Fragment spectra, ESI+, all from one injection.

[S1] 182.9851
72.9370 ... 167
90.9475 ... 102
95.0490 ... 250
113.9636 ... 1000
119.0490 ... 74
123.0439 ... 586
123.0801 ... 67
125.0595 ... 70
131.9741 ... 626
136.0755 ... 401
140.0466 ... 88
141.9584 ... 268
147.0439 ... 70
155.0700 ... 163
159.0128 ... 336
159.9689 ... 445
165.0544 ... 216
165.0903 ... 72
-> Likely iron adduct ion: FeC5H7N2O2+. RT = 0.4 min

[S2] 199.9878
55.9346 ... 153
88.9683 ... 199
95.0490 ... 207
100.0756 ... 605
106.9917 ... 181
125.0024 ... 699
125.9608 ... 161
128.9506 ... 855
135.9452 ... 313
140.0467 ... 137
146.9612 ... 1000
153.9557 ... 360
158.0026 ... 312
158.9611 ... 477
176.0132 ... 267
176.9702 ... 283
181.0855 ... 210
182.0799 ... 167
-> Likely iron adduct ion: FeC5H8N2O3+. RT = 0.6 min

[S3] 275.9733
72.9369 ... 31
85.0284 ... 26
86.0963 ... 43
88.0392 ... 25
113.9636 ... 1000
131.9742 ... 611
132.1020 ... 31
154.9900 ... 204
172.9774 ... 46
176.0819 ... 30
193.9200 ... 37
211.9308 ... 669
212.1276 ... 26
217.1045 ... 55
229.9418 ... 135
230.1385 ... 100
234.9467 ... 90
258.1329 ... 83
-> Reads as inorganic or metal-containing ion. RT = 0.5 min

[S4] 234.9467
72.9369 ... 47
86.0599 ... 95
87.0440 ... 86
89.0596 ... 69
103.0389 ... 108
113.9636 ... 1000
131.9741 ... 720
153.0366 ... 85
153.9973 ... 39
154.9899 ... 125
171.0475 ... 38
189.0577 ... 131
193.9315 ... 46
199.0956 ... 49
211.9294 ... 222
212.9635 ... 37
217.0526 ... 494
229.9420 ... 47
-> Likely iron adduct ion: FeC4H7N2O4S+. RT = 0.6 min

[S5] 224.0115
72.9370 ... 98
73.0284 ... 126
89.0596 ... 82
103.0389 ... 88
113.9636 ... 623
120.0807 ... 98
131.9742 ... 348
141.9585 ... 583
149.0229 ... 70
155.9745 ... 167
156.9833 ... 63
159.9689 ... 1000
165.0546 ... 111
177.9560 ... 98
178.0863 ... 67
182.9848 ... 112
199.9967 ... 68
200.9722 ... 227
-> Likely iron adduct ion: FeC7H10N3O2+. RT = 0.6 min

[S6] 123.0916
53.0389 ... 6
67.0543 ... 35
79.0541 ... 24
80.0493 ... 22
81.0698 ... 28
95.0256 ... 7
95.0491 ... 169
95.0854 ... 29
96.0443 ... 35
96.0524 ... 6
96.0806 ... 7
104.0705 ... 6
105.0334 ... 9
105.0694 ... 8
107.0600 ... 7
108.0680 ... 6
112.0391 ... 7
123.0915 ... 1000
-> Likely formula C7H10N2 ([M+H]+, ion C7H11N2+). RT = 0.5 min

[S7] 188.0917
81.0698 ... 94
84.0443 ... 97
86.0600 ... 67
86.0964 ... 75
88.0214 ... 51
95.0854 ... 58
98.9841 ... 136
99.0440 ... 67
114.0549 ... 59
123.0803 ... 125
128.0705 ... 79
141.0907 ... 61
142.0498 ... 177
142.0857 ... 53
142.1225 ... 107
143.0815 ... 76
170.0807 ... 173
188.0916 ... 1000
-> Likely formula C8H13NO4 ([M+H]+, ion C8H14NO4+). RT = 0.4 min.
Fragment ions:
- 81.0698 C6H9+
- 84.0443 C4H6NO+
- 86.0600 C4H8NO+
- 86.0964 C5H12N+
- 95.0854 C7H11+ loss of CH3NO4
- 99.0440 C5H7O2+ loss of C3H7NO2
- 114.0549 C5H8NO2+ loss of C3H6O2
- 128.0705 C6H10NO2+ loss of C2H4O2
- 142.0498 C6H8NO3+ loss of C2H6O
- 142.0857 C7H12NO2+ loss of CH2O2
- 170.0807 C8H12NO3+ loss of H2O
- 188.0916 precursor

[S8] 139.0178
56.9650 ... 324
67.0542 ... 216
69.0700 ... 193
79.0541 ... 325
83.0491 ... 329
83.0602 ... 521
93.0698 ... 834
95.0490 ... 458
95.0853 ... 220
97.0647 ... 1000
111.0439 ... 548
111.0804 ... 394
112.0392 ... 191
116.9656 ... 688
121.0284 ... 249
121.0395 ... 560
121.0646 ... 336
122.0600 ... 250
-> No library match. No formula scored well. RT = 0.6 min

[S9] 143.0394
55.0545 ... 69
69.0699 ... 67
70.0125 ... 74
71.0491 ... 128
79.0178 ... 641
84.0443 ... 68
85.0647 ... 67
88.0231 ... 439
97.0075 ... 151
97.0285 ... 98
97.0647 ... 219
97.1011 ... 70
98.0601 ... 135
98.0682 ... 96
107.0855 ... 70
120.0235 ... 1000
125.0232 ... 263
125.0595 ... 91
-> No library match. No formula scored well. Fragments with one fitting formula: 98.0601 C5H8NO+, 97.0647 C6H9O+, 84.0443 C4H6NO+, 71.0491 C4H7O+, 69.0699 C5H9+. RT = 0.6 min

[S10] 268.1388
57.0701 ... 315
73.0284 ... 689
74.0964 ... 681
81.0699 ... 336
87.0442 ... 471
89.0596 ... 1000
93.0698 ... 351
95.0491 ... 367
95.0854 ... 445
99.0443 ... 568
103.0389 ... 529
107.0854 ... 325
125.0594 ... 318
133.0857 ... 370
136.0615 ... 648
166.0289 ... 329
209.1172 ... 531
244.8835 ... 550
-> Tentative composition C10H22NO7+. A better scan would help confirm this. RT = 0.6 min.
Fragment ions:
- 57.0701 C4H9+
- 73.0284 C3H5O2+
- 74.0964 C4H12N+
- 81.0699 C6H9+
- 87.0442 C4H7O2+
- 89.0596 C4H9O2+
- 93.0698 C7H9+
- 95.0491 C6H7O+
- 95.0854 C7H11+
- 99.0443 C5H7O2+
- 103.0389 C4H7O3+
- 107.0854 C8H11+
- 125.0594 C7H9O2+
- 133.0857 C6H13O3+

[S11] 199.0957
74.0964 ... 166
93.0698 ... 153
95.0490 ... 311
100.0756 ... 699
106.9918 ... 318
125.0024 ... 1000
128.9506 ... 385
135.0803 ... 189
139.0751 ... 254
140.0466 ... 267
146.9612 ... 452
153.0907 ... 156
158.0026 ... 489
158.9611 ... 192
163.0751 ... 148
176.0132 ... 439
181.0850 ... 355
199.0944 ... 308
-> Likely formula C10H14O4 ([M+H]+, ion C10H15O4+). Much of the strong signal is not assigned to this ion. RT = 0.5 min

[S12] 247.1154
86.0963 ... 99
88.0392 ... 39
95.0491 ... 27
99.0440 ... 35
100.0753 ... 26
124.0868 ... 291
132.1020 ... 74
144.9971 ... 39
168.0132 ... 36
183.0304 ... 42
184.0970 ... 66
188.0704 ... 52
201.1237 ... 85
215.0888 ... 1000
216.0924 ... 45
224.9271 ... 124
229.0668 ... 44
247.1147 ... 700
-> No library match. No formula scored well. Precursor loses CH4O to 215.0888. Fragments with one fitting formula: 124.0868 C6H10N3+, 86.0963 C5H12N+. RT = 0.7 min

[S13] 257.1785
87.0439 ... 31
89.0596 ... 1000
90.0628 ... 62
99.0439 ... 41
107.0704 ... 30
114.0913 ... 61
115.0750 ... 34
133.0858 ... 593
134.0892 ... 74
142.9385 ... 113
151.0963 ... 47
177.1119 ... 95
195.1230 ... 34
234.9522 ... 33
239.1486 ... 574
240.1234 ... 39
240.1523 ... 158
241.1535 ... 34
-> Tentatively pentaethylene glycol, OCCOCCOCCOCCOCCO (C10H22O6, [M+NH4]+). The selected precursor is its M+1 isotope peak. RT = 0.5 min

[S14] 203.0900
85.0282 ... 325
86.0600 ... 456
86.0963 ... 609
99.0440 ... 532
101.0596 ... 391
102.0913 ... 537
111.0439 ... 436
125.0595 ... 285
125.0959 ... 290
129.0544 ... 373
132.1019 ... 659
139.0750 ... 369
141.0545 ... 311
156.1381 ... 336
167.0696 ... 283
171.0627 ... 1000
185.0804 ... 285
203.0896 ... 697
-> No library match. No formula scored well. Precursor loses H2O to 185.0804, CH4O to 171.0627, 2 H2O to 167.0696, CH2O2 + H2O to 139.0750. Fragments with one fitting formula: 141.0545 C7H9O3+, 129.0544 C6H9O3+, 125.0959 C8H13O+, 125.0595 C7H9O2+, 111.0439 C6H7O2+, 101.0596 C5H9O2+, 99.0440 C5H7O2+, 86.0600 C4H8NO+, 85.0282 C4H5O2+. RT = 0.5 min

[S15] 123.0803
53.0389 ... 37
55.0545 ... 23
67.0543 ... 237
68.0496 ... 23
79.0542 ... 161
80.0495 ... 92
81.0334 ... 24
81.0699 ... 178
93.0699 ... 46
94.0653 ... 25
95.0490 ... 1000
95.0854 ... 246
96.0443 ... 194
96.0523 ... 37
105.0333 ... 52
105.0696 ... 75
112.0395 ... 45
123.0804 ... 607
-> Likely formula C8H10O ([M+H]+, ion C8H11O+). RT = 0.7 min.
Fragment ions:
- 67.0543 C5H7+ loss of C3H4O
- 79.0542 C6H7+ loss of C2H4O
- 81.0699 C6H9+ loss of C2H2O
- 93.0699 C7H9+ loss of CH2O
- 95.0490 C6H7O+ loss of C2H4
- 95.0854 C7H11+ loss of CO
- 105.0696 C8H9+ loss of H2O
- 123.0804 precursor

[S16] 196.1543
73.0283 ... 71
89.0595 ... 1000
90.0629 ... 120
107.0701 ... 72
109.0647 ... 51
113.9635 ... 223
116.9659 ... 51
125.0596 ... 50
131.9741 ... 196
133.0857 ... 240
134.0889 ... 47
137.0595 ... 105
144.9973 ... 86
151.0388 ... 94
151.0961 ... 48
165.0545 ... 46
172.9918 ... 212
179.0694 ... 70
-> Likely formula C8H18O4 ([M+NH4]+, ion C8H22NO4+). RT = 0.4 min.
Fragment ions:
- 73.0283 C3H5O2+
- 89.0595 C4H9O2+
- 107.0701 C4H11O3+ loss of C4H11NO
- 133.0857 C6H13O3+ loss of C2H9NO
- 151.0961 C6H15O4+ loss of C2H7N
Chance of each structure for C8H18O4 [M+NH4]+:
- 0.25 2-[2-(2-Ethoxyethoxy)ethoxy]ethanol, CCOCCOCCOCCO
- 0.75 not listed

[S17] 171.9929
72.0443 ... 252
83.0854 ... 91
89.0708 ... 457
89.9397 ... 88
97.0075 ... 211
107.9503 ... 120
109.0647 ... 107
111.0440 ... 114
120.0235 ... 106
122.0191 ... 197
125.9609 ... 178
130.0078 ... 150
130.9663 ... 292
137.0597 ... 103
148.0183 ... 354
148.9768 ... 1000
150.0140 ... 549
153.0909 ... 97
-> Reads as inorganic or metal-containing ion. A better scan would help confirm this. RT = 0.6 min

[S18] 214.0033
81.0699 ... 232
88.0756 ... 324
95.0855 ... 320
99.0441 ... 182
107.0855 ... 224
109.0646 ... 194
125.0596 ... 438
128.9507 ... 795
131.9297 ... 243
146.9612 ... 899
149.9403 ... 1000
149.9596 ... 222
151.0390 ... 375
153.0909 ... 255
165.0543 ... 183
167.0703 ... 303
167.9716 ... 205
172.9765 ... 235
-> Likely iron adduct ion: FeC6H10N2O3+. RT = 0.7 min

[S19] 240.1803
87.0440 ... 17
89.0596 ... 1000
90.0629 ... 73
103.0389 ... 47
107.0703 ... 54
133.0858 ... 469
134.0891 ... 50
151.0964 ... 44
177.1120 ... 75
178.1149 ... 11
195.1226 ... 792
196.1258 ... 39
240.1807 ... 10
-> Likely 3,6,9,12-Tetraoxatetradecan-1-ol, CCOCCOCCOCCOCCO (C10H22O5, [M+NH4]+). Likely class: Organooxygen compounds. RT = 0.5 min.
Fragment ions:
- 89.0596 C4H9O2+
- 103.0389 C4H7O3+
- 107.0703 C4H11O3+ (*OCCOCCO)
- 151.0964 C6H15O4+ (*OCCOCCOCCO)
- 177.1120 C8H17O4+ loss of C2H9NO
- 195.1226 C8H19O5+ loss of C2H7N
- 240.1807 precursor
Chance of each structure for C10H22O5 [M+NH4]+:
- 0.73 3,6,9,12-Tetraoxatetradecan-1-ol, CCOCCOCCOCCOCCO
- 0.27 not listed

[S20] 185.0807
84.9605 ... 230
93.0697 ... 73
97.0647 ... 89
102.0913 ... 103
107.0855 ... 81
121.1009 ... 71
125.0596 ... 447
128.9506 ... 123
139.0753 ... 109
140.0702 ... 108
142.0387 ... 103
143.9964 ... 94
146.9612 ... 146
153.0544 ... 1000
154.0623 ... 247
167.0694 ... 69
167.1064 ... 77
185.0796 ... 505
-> Likely formula C9H12O4 ([M+H]+, ion C9H13O4+). RT = 0.4 min.
Fragment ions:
- 93.0697 C7H9+ loss of C2H4O4
- 97.0647 C6H9O+ loss of C3H4O3
- 107.0855 C8H11+ loss of CH2O4
- 125.0596 C7H9O2+ loss of C2H4O2
- 139.0753 C8H11O2+ loss of CH2O2
- 153.0544 C8H9O3+ loss of CH4O
- 154.0623 C8H10O3+•
- 167.0694 C9H11O3+ loss of H2O
- 185.0796 precursor

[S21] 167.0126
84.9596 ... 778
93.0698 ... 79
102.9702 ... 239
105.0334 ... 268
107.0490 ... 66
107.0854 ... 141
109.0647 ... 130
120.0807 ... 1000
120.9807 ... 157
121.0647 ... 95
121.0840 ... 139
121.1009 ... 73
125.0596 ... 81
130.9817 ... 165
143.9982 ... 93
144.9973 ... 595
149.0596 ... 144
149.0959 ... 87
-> Reads as inorganic or metal-containing ion. A better scan would help confirm this. RT = 0.6 min

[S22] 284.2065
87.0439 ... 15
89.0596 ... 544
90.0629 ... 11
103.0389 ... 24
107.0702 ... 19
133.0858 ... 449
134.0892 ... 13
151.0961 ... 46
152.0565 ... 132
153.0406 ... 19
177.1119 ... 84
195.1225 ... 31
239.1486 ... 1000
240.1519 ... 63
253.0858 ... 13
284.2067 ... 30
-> Tentatively 3,6,9,12,15-Pentaoxaheptadecan-1-ol, CCOCCOCCOCCOCCOCCO (C12H26O6, [M+NH4]+). Likely class: Organooxygen compounds. RT = 0.5 min.
Fragment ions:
- 89.0596 C4H9O2+
- 133.0858 C6H13O3+
- 151.0961 C6H15O4+
- 239.1486 C10H23O6+ loss of C2H7N
- 284.2067 precursor
Chance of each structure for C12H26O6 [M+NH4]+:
- 0.55 3,6,9,12,15-Pentaoxaheptadecan-1-ol, CCOCCOCCOCCOCCOCCO
- 0.45 not listed

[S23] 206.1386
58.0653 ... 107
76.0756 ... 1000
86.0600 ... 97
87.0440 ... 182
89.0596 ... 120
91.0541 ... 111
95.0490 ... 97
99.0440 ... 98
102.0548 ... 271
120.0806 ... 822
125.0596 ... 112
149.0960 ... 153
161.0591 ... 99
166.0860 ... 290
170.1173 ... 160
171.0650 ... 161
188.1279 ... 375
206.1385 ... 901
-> Likely Dexpanthenol, CC(C)(CO)C(O)C(=O)NCCCO or a close isomer (C9H19NO4, [M+H]+). RT = 0.5 min.
Fragment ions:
- 58.0653 C3H8N+
- 76.0756 C3H10NO+
- 86.0600 C4H8NO+
- 87.0440 C4H7O2+
- 89.0596 C4H9O2+
- 91.0541 C7H7+
- 95.0490 C6H7O+
- 99.0440 C5H7O2+
- 102.0548 C4H8NO2+
- 120.0806 C8H10N+ loss of CH10O4
- 125.0596 C7H9O2+ loss of C2H11NO2
- 170.1173 C9H16NO2+ loss of 2 H2O
- 188.1279 C9H18NO3+ loss of H2O
- 206.1385 precursor
Chance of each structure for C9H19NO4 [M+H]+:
- 0.40 Dexpanthenol, CC(C)(CO)C(O)C(=O)NCCCO
- 0.06 2,2-dihydroxy-N-(3-hydroxypropyl)-3,3-dimethylbutanamide, CC(C)(C)C(O)(O)C(=O)NCCCO
- 0.04 2,4-dihydroxy-2-(3-hydroxypropylamino)-3,3-dimethylbutanal, CC(C)(CO)C(O)(C=O)NCCCO
- 0.50 not listed

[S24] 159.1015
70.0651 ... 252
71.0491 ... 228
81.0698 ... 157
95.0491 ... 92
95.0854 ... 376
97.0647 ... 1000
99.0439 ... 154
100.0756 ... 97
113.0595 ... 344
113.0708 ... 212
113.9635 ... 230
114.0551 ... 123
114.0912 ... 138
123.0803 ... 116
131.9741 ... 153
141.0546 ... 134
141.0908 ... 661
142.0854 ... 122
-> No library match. No formula scored well. Precursor loses H2O to 141.0908, 2 H2O to 123.0803, C2H6O to 113.0595, CH2O2 + H2O to 95.0854. Fragments with one fitting formula: 141.0908 C8H13O2+, 114.0912 C6H12NO+, 114.0551 C5H8NO2+, 113.0708 C5H9N2O+, 113.0595 C6H9O2+, 100.0756 C5H10NO+, 99.0439 C5H7O2+, 97.0647 C6H9O+, 95.0854 C7H11+, 81.0698 C6H9+, 71.0491 C4H7O+. RT = 0.5 min

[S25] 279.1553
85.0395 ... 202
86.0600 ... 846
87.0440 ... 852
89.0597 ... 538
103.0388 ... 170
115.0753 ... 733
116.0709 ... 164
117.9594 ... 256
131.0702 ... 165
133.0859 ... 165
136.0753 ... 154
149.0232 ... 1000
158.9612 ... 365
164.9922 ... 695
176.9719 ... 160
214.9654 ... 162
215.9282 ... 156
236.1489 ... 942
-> Tentative composition C11H23N2O6+. Likely class: Carboxylic acids and derivatives. A better scan would help confirm this. RT = 0.7 min.
Fragment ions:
- 85.0395 C3H5N2O+
- 86.0600 C4H8NO+
- 87.0440 C4H7O2+
- 89.0597 C4H9O2+
- 103.0388 C4H7O3+
- 115.0753 C6H11O2+
- 116.0709 C5H10NO2+
- 131.0702 C6H11O3+
- 133.0859 C6H13O3+
- 136.0753 C8H10NO+
- 149.0232 C8H5O3+
- 236.1489 C10H22NO5+ loss of HNCO

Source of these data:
Source given for the study: built environment
Acquired on: Q Exactive
Study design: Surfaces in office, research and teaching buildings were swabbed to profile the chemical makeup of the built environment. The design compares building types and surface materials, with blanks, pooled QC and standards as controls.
Method: C18 positive ESI Q Exactive Plus
Material: linoleum surface swab
Setting: research building
Surface location: floor_stockroom
Extract: 50% ethanol
Study: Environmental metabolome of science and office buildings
Tags: built environment
